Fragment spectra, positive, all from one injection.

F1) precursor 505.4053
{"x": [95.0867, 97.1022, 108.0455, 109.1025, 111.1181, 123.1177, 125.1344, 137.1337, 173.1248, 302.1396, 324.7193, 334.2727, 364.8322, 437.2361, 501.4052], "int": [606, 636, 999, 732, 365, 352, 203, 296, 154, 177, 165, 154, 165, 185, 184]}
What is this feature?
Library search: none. Ranked ion formulas (unconfirmed): C30H53N2O4+, score 0.19. By mass alone: 125.1344 C9H17+, 111.1181 C8H15+, 97.1022 C7H13+. tR 71.7 min.

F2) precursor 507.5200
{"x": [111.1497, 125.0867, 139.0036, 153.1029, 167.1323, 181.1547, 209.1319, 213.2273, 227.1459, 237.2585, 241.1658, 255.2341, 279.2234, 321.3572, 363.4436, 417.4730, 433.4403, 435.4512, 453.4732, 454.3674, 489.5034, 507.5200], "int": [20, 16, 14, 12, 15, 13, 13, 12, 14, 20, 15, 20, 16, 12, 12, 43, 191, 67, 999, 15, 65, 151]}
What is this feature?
Tentative composition C34H67O2+. A better scan would help confirm this. tR 71.6 min.
Peak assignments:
433.4403 C30H57O+ (C4H10O lost)
453.4732 C30H61O2+ (C4H6 lost)
489.5034 C34H65O+ (H2O lost)
507.5200 C34H67O2+ precursor

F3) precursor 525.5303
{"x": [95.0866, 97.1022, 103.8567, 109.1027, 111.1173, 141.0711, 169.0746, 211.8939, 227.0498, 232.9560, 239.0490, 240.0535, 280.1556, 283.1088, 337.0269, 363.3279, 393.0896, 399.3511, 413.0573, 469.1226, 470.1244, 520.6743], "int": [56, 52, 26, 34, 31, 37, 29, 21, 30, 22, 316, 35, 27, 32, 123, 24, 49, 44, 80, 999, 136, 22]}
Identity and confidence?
Tentative composition C34H69O3+. Another ion of the same compound would help confirm this. tR 71.7 min.

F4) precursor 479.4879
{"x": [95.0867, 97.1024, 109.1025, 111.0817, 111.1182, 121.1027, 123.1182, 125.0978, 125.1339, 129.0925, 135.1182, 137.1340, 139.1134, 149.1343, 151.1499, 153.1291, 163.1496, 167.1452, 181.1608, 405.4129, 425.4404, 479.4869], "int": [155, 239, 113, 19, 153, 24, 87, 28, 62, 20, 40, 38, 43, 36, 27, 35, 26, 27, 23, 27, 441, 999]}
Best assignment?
Tentative composition C32H63O2+. tR 71.4 min.
Peak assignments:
95.0867 C7H11+
97.1024 C7H13+
109.1025 C8H13+
111.0817 C7H11O+
111.1182 C8H15+
121.1027 C9H13+
123.1182 C9H15+
125.0978 C8H13O+
125.1339 C9H17+
129.0925 C7H13O2+
135.1182 C10H15+
137.1340 C10H17+
139.1134 C9H15O+
149.1343 C11H17+
151.1499 C11H19+
153.1291 C10H17O+
163.1496 C12H19+
167.1452 C11H19O+
181.1608 C12H21O+
405.4129 C28H53O+ (C4H10O lost)
425.4404 C28H57O2+ (C4H6 lost)
479.4869 C32H63O2+ precursor

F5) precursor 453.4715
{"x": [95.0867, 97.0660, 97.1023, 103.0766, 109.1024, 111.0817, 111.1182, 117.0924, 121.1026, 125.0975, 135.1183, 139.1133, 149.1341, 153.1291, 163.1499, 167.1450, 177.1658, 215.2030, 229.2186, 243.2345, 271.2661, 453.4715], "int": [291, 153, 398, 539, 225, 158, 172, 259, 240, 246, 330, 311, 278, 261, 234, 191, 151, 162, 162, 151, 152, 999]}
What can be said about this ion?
[M+H]+ of C30H60O2; a weak lead is methyl nonacosanoate, CCCCCCCCCCCCCCCCCCCCCCCCCCCCC(=O)OC or something close to it. Class: Fatty Acyls. tR 70.8 min.
Peak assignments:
95.0867 C7H11+
97.0660 C6H9O+
97.1023 C7H13+
103.0766 C5H11O2+
109.1024 C8H13+
111.0817 C7H11O+
111.1182 C8H15+
117.0924 C6H13O2+
121.1026 C9H13+
125.0975 C8H13O+
135.1183 C10H15+
139.1133 C9H15O+
149.1341 C11H17+
153.1291 C10H17O+
163.1499 C12H19+
167.1450 C11H19O+
177.1658 C13H21+
215.2030 C13H27O2+
229.2186 C14H29O2+
243.2345 C15H31O2+
271.2661 C17H35O2+
453.4715 C30H61O2+ precursor
Ranked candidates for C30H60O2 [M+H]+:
methyl nonacosanoate, CCCCCCCCCCCCCCCCCCCCCCCCCCCCC(=O)OC 37%
ethyl octacosanoate, CCCCCCCCCCCCCCCCCCCCCCCCCCCC(=O)OCC 6%
Octyl docosanoate, CCCCCCCCCCCCCCCCCCCCCC(=O)OCCCCCCCC 4%
not listed 53%

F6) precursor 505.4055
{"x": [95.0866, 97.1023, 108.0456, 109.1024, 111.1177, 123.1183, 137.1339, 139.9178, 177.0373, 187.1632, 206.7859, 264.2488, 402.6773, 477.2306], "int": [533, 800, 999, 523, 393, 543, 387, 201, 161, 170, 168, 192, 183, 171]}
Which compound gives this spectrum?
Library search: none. Ranked ion formulas (unconfirmed): C30H53N2O4+, score 0.14. By mass alone: 111.1177 C8H15+, 97.1023 C7H13+. tR 70.7 min.

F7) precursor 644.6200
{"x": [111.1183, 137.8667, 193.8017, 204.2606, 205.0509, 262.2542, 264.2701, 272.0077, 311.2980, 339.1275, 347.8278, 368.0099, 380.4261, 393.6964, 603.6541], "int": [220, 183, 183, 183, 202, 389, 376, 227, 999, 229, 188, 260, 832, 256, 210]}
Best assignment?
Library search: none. Ranked ion formulas (unconfirmed): C39H82NO5+, score 0.39. By mass alone: 111.1183 C8H15+. tR 70.5 min.

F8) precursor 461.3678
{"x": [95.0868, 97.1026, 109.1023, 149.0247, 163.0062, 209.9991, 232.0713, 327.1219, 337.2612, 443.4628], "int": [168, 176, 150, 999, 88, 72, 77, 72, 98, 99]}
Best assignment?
C29H49O4+; most likely C29H48O4 as [M+H]+. No structure assigned. Class: Benzene and substituted derivatives. tR 71.1 min.
Peak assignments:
95.0868 C7H11+
97.1026 C7H13+
109.1023 C8H13+
149.0247 C8H5O3+
Ranked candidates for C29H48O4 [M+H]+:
1-O-decyl 2-O-undecyl benzene-1,2-dicarboxylate, CCCCCCCCCCCOC(=O)c1ccccc1C(=O)OCCCCCCCCCC 19%
2-henicosoxycarbonylbenzoic acid, CCCCCCCCCCCCCCCCCCCCCOC(=O)c1ccccc1C(=O)O 7%
1-O-decyl 2-O-(9-methyldecyl) benzene-1,2-dicarboxylate, CCCCCCCCCCOC(=O)c1ccccc1C(=O)OCCCCCCCCC(C)C 3%
not listed 71%

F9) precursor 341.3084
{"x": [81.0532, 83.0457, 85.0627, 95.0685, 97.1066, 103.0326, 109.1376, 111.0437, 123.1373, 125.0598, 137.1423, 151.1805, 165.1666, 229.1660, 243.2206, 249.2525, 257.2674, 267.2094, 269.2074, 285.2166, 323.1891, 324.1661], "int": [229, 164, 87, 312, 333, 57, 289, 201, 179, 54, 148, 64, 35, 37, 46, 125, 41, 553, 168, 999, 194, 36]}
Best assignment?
Tentative composition C21H41O3+. A better scan would help confirm this. Much of the strong signal is not assigned to this ion. tR 70.4 min.

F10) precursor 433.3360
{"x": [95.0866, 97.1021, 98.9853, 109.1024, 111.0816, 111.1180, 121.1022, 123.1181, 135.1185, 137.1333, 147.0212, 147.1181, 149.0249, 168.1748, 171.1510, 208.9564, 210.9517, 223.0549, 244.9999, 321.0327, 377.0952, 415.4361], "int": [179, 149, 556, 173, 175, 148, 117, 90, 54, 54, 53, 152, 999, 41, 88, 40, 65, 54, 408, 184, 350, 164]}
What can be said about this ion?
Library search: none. No confident formula. By mass alone: 111.1180 C8H15+, 97.1021 C7H13+. tR 70.5 min.

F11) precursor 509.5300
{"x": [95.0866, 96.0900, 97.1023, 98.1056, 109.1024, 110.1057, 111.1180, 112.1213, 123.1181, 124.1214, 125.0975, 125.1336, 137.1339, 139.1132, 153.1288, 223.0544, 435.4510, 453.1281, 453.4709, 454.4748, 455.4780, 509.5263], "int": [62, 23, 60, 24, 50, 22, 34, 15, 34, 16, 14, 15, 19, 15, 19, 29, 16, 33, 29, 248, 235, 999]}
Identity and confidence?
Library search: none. No confident formula. Neutral losses: C4H8 to 453.4709. By mass alone: 125.1336 C9H17+, 111.1180 C8H15+, 97.1023 C7H13+. tR 71.0 min.

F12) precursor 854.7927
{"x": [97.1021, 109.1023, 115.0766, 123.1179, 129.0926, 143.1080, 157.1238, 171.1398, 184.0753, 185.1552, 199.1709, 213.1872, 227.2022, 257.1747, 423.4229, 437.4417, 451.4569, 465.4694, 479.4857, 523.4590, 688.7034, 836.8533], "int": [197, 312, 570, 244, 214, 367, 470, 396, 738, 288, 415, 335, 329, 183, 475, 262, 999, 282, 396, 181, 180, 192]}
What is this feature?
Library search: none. No confident formula. By mass alone: 97.1021 C7H13+. tR 71.6 min.

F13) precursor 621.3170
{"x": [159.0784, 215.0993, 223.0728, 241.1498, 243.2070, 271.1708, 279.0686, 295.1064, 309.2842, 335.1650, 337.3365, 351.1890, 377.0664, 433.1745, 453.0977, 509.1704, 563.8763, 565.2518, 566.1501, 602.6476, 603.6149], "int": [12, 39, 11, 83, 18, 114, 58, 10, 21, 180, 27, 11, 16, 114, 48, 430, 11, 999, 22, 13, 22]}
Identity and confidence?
C33H51O7P2+; most likely C33H50O7P2 as [M+H]+. No structure assigned. Class: Benzene and substituted derivatives. A better scan would help confirm this. tR 71.0 min.
Peak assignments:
433.1745 C23H31O4P2+
565.2518 C29H43O7P2+ (C4H8 lost)
Ranked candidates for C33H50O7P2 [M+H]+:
CC(C)(C)c1ccc(OP2OCC3(CO2)COP(=O)(Oc2ccc(C(C)(C)C)cc2C(C)(C)C)OC3)c(C(C)(C)C)c1 29%
CC(C)(C)c1ccc(OP2(=O)OCC3(CO2)COP(=O)(c2ccc(C(C)(C)C)cc2C(C)(C)C)OC3)c(C(C)(C)C)c1 (in silico) 3%
not listed 68%

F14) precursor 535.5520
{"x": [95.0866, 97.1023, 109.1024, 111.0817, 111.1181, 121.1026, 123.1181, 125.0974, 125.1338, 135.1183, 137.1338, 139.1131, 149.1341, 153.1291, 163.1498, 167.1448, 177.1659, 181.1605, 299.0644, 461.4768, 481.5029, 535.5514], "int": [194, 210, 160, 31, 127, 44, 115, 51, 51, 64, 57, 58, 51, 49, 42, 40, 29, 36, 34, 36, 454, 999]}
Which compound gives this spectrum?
Tentative composition C36H71O2+. A better scan would help confirm this. tR 71.9 min.
Peak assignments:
95.0866 C7H11+
97.1023 C7H13+
109.1024 C8H13+
111.0817 C7H11O+
111.1181 C8H15+
121.1026 C9H13+
123.1181 C9H15+
125.0974 C8H13O+
125.1338 C9H17+
135.1183 C10H15+
137.1338 C10H17+
139.1131 C9H15O+
149.1341 C11H17+
153.1291 C10H17O+
163.1498 C12H19+
167.1448 C11H19O+
177.1659 C13H21+
181.1605 C12H21O+
461.4768 C32H61O+ (C4H10O lost)
481.5029 C32H65O2+ (C4H6 lost)
535.5514 C36H71O2+ precursor

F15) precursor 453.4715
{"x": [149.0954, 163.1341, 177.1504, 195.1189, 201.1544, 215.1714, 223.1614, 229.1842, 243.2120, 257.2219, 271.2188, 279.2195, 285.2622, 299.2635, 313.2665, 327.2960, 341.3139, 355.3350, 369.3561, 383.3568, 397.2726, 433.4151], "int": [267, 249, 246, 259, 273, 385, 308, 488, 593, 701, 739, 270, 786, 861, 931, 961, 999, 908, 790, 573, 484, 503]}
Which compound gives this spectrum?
Tentative composition C30H61O2+. A better scan would help confirm this. Much of the strong signal is not assigned to this ion. tR 70.8 min.

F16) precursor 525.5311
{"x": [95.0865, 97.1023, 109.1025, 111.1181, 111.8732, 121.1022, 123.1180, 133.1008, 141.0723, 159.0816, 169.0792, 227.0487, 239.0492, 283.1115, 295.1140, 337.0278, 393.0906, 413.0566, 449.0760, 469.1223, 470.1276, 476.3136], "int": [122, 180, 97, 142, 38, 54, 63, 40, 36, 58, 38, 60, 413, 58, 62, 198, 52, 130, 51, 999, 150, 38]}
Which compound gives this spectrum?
Ion formula C34H69O3+; adduct and structure open. A better scan would help confirm this. tR 70.6 min.

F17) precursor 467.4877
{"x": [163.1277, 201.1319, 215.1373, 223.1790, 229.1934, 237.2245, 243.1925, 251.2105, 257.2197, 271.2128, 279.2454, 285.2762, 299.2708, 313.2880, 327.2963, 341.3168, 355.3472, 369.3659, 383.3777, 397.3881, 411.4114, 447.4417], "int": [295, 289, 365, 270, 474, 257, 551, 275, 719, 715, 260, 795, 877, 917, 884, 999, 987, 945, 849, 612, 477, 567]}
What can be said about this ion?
Tentative composition C31H63O2+. A better scan would help confirm this. Much of the strong signal is not assigned to this ion. tR 71.5 min.

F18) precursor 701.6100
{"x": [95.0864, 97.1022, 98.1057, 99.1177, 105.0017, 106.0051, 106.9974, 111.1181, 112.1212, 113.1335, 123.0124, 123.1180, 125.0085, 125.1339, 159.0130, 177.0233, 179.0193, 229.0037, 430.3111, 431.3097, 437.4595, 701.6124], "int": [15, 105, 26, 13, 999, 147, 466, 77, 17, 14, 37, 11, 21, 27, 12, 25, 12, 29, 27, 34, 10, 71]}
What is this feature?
Tentative composition C43H82NaO5+. Another ion of the same compound would help confirm this. Much of the strong signal is not assigned to this ion. tR 70.9 min.

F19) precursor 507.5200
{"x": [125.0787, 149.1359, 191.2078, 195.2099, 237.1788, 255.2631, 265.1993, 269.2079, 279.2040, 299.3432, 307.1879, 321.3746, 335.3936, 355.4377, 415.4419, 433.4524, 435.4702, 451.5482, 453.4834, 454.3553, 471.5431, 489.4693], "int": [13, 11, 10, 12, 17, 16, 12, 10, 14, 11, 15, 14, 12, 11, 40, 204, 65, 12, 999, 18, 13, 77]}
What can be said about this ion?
Tentative composition C34H67O2+. A better scan would help confirm this. tR 70.6 min.

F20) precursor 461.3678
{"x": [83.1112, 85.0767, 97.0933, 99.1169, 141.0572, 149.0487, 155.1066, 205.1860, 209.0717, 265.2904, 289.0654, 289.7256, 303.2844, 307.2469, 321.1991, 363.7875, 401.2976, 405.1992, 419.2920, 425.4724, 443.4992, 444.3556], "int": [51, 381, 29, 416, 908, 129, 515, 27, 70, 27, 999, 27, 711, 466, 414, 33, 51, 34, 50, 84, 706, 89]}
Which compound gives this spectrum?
Ion formula C29H49O4+; adduct and structure open. A better scan would help confirm this. Much of the strong signal is not assigned to this ion. tR 71.2 min.

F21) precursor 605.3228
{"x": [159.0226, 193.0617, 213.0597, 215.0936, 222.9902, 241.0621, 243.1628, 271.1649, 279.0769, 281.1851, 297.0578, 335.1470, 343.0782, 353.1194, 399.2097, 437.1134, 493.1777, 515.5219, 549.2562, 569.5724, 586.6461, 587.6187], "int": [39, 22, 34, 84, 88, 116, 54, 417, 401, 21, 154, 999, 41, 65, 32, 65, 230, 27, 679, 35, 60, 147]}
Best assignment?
Ion formula C33H51O6P2+; adduct and structure open. A better scan would help confirm this. tR 70.6 min.

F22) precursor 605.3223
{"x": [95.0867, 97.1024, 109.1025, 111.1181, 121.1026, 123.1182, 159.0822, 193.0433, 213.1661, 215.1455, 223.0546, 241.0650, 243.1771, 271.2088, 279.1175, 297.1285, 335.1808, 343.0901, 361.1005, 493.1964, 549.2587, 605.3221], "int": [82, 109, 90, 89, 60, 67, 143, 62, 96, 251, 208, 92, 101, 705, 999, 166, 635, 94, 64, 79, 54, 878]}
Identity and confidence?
Likely Bis (2,4-di-tert-butylphenyl) pentaerythritol diphosphite, CC(C)(C)c1ccc(OP2OCC3(CO2)COP(Oc2ccc(C(C)(C)C)cc2C(C)(C)C)OC3)c(C(C)(C)C)c1 or a close isomer (C33H50O6P2, [M+H]+). Class: Benzene and substituted derivatives. tR 71.6 min.
Peak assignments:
95.0867 C7H11+
97.1024 C7H13+
109.1025 C8H13+
111.1181 C8H15+
121.1026 C9H13+
123.1182 C9H15+
159.0822 C11H11O+
213.1661 C16H21+
215.1455 C15H19O+
243.1771 C17H23O+
271.2088 C19H27O+
343.0901 C15H21O5P2+
361.1005 C15H23O6P2+
493.1964 C25H35O6P2+
549.2587 C29H43O6P2+ (C4H8 lost)
605.3221 C33H51O6P2+ precursor
Ranked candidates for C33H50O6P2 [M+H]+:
Bis (2,4-di-tert-butylphenyl) pentaerythritol diphosphite, CC(C)(C)c1ccc(OP2OCC3(CO2)COP(Oc2ccc(C(C)(C)C)cc2C(C)(C)C)OC3)c(C(C)(C)C)c1 38%
not listed 62%

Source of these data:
Source: Mus musculus
Mass spectrometer: LTQ Orbitrap Velos
Preparation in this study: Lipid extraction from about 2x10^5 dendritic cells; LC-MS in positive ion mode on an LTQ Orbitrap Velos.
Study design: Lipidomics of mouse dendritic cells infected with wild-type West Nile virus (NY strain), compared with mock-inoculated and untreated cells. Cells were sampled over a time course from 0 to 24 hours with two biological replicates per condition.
Time: 4 h
Treatment: West Nile virus wild type (WNV-NY)
Material: dendritic cells
Method: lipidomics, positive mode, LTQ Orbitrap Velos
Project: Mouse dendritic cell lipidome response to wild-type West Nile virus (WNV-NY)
